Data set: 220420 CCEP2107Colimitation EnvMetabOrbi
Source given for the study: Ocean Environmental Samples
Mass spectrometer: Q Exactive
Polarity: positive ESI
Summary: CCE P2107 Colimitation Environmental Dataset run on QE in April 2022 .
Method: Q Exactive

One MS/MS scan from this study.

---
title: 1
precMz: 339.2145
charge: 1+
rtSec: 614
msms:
  - [339.217, 100, "C19H31O5+ (precursor)"]
  - [221.154, 24, "C14H21O2+"]
  - [311.306, 20]
  - [95.086, 10, "C7H11+"]
  - [109.101, 9, "C8H13+"]
  - [140.144, 9]
  - [212.165, 9]
  - [209.117, 8, "C12H17O3+"]
  - [210.149, 8]
  - [81.070, 8, "C6H9+"]
  - [107.086, 7, "C8H11+"]
  - [237.111, 7]
  - [121.101, 7, "C9H13+"]
  - [119.086, 6, "C9H11+"]
  - [168.138, 6]
  - [307.195, 6]
  - [307.138, 6]
  - [247.170, 6, "C16H23O2+"]
  - [275.164, 5, "C17H23O3+"]
  - [123.117, 5, "C9H15+"]
  - [265.159, 5]
  - [170.154, 5]
  - [123.080, 5, "C8H11O+"]
  - [249.258, 5]
  - [133.102, 5, "C10H13+"]
  - [243.175, 5, "C17H23O+"]
  - [172.170, 5]
  - [105.070, 4, "C8H9+"]
  - [93.070, 4, "C7H9+"]
  - [142.159, 4]
  - [135.117, 4, "C10H15+"]
  - [145.102, 4, "C11H13+"]
  - [109.065, 4, "C7H9O+"]
  - [159.117, 4, "C12H15+"]
  - [135.080, 4, "C9H11O+"]
  - [121.065, 4, "C8H9O+"]
ID: Tentative composition C19H31O5+. Estimated probability 0.72.
